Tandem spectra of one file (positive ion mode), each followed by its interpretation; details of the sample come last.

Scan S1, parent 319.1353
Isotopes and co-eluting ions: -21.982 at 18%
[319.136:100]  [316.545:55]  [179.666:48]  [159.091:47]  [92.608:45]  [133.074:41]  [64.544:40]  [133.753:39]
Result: Tentative composition C12H24NaO8+. This ion alone may not settle the call. Much of the strong signal is not assigned to this ion. It comes off at 7.5 min. CE 40.

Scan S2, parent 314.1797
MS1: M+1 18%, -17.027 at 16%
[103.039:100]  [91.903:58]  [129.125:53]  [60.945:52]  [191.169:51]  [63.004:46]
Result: Tentative composition C12H28NO8+. This scan alone may not settle the call. Much of the strong signal is not assigned to this ion. It comes off at 7.5 min. CE 40.

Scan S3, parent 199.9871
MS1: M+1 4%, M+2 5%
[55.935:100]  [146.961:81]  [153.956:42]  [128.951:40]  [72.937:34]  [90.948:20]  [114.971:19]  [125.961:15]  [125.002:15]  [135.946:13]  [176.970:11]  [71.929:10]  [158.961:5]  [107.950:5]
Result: Reads as inorganic or metal-containing ion. Confidence 0.80. It comes off at 7.5 min. CE 40.

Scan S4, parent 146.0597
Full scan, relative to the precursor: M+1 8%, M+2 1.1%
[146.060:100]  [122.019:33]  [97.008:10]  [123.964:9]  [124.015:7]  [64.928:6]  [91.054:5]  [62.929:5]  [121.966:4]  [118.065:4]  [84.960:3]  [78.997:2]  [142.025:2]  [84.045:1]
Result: Tentative composition C9H8NO+. It comes off at 7.5 min. CE 40.

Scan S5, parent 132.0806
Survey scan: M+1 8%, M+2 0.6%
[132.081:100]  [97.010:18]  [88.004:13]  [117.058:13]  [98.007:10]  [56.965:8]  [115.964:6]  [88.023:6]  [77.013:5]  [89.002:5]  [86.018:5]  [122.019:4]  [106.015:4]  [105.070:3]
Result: Ion formula C9H10N+; adduct and structure open. This scan alone may not settle the call. It comes off at 7.5 min. CE 40.

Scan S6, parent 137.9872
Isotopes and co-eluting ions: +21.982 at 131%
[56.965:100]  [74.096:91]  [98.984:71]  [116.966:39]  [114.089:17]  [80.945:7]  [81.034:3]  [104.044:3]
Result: Reads as inorganic or metal-containing ion. Confidence 0.80. It comes off at 7.6 min. CE 40.

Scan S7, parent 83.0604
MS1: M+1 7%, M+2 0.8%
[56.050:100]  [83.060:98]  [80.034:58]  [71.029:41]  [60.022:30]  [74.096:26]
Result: Tentative composition C4H7N2+. It comes off at 7.6 min. CE 40.

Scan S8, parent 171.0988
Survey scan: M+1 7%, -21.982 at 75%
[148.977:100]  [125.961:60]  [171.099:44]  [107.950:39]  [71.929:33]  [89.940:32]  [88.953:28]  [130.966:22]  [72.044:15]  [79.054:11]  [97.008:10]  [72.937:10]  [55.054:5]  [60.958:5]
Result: Ion formula C7H16NaO3+; adduct and structure open. This ion alone may not settle the call. Much of the strong signal is not assigned to this ion. It comes off at 7.6 min. CE 40.

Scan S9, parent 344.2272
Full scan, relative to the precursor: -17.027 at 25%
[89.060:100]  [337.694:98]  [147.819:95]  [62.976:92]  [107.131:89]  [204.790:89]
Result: [M+NH4]+ of C14H30O8; best candidate, uncertain: heptaethylene glycol, OCCOCCOCCOCCOCCOCCOCCO. Much of the strong signal is not assigned to this ion. It comes off at 7.6 min. CE 40.

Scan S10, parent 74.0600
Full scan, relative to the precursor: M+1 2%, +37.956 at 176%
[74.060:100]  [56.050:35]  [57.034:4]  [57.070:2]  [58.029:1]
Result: [M+H]+ of C3H7NO; best candidate, uncertain: Aminoacetone, CC(=O)CN. Confidence 0.52. It comes off at 7.6 min. CE 40.
Chance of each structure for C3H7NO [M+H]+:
- 52% Aminoacetone, CC(=O)CN
- 48% not listed
Fragment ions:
- 74.060: C3H8NO+ (precursor)
- 57.034: C3H5O+ (NH3 lost)
- 56.050: C3H6N+ (H2O lost)

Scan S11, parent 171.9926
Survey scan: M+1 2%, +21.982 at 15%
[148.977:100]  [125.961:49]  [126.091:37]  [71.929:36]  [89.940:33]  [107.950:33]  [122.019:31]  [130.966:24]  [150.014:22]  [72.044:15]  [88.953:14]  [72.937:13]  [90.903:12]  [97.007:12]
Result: Reads as inorganic or metal-containing ion. Confidence 0.80. It comes off at 7.6 min. CE 40.

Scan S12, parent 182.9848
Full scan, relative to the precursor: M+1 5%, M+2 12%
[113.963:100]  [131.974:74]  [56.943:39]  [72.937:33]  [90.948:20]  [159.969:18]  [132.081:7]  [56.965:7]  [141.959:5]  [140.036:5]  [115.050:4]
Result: Reads as inorganic or metal-containing ion. Confidence 0.80. It comes off at 7.6 min. CE 40.

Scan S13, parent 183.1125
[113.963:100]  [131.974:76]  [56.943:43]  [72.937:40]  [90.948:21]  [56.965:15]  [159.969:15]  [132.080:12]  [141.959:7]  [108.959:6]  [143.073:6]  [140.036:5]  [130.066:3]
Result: Reads as inorganic or metal-containing ion. Confidence 0.80. The spectrum may be mixed. It comes off at 7.6 min. CE 40.

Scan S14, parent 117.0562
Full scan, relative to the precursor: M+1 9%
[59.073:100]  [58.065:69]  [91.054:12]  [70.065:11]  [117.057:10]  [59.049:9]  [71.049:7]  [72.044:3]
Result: Unassigned. It comes off at 7.6 min. CE 40.

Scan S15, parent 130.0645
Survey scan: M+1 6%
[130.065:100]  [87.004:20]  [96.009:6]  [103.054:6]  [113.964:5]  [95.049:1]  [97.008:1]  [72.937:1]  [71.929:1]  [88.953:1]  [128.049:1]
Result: Ion formula C9H8N+; adduct and structure open. Possibly formed in the source. It comes off at 7.6 min. CE 40.

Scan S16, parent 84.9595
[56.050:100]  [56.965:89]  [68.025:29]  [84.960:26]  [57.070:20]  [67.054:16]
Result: Neutral losses: CO to 56.965. It comes off at 7.7 min. CE 40.

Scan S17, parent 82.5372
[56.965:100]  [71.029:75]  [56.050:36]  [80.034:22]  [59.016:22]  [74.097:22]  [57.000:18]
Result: Unknown. The spectrum may be mixed. It comes off at 7.7 min. CE 40.

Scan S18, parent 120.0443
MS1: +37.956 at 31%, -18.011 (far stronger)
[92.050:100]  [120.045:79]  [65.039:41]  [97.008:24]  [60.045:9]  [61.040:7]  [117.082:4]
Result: [M+H-H2O]+ of C7H7NO2; best candidate, uncertain: 2-Aminobenzoic acid, Nc1ccccc1C(=O)O. Confidence 0.61. It comes off at 7.7 min. CE 40.
Chance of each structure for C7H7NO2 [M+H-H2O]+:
- 61% 2-Aminobenzoic acid, Nc1ccccc1C(=O)O
- 39% not listed
Fragment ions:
- 120.045: C7H6NO+ (precursor)
- 92.050: C6H6N+ (CO lost)
- 65.039: C5H5+ (C2HNO lost)

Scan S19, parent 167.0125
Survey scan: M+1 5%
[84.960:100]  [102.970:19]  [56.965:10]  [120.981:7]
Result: Reads as calcium adduct ion (CaC5H7N2O2+). Confidence 0.75. It comes off at 7.7 min. CE 40.

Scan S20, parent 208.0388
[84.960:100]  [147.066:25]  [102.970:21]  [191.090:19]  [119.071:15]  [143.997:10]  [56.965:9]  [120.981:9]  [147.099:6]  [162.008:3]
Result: Reads as inorganic or metal-containing ion. This scan alone may not settle the call. Confidence 0.78. The spectrum may be mixed. It comes off at 7.7 min. CE 40.

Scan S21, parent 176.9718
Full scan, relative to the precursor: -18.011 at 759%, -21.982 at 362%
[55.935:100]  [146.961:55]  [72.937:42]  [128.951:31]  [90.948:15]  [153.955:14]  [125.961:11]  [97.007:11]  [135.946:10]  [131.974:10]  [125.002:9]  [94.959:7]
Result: Reads as inorganic or metal-containing ion. Confidence 0.80. It comes off at 7.7 min. CE 40.

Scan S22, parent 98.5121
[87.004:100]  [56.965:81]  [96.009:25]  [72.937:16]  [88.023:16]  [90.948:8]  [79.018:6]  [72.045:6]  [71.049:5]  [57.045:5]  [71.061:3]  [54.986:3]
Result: No annotation. It comes off at 7.7 min. CE 40.

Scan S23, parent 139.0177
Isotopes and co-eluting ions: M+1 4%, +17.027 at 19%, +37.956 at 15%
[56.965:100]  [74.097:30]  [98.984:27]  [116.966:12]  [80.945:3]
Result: Reads as inorganic or metal-containing ion. Confidence 0.80. It comes off at 7.7 min. CE 40.

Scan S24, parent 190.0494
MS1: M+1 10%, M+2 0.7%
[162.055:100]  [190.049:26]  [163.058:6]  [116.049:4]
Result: [M+H]+ of C10H7NO3; best candidate, uncertain: Kynurenic acid, O=C(O)c1cc(=O)c2ccccc2[nH]1. Confidence 0.65. It comes off at 7.8 min. CE 40.
Chance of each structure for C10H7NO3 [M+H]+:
- 65% Kynurenic acid, O=C(O)c1cc(=O)c2ccccc2[nH]1
- 5% 8-hydroxy-2-quinolinecarboxylic acid, O=C(O)c1ccc2cccc(O)c2n1
- 30% not listed
Fragment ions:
- 190.049: C10H8NO3+ (precursor)
- 162.055: C9H8NO2+ (CO lost)

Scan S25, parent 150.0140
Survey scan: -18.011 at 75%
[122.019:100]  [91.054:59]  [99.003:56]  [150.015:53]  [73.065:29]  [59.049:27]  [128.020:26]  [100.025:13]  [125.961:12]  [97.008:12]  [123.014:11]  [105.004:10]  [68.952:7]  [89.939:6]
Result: Neutral losses: CO to 122.019. It comes off at 7.8 min. CE 40.

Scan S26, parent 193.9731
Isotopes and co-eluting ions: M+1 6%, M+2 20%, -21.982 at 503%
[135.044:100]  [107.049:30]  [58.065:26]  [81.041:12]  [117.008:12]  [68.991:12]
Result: No annotation. It comes off at 7.8 min. CE 40.

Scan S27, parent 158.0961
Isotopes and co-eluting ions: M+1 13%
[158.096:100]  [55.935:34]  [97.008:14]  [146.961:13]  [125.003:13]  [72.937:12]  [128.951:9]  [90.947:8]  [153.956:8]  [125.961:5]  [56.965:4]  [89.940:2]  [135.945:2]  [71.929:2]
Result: Tentative composition C11H12N+. The call may need more than this one scan. It comes off at 7.8 min. CE 40.

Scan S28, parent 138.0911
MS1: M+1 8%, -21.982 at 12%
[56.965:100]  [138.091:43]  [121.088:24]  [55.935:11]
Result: Tentative composition C8H12NO+. Much of the strong signal is not assigned to this ion. It comes off at 7.8 min. CE 40.

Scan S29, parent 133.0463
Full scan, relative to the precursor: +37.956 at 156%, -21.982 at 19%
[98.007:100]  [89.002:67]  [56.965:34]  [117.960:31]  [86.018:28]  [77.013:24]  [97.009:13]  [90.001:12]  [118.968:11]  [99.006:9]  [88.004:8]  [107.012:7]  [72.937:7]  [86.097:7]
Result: Unknown. It comes off at 7.8 min. CE 40.

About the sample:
Source: Canis lupus familiaris
Instrument: Thermo Q Exactive Orbitrap
Material: serum
This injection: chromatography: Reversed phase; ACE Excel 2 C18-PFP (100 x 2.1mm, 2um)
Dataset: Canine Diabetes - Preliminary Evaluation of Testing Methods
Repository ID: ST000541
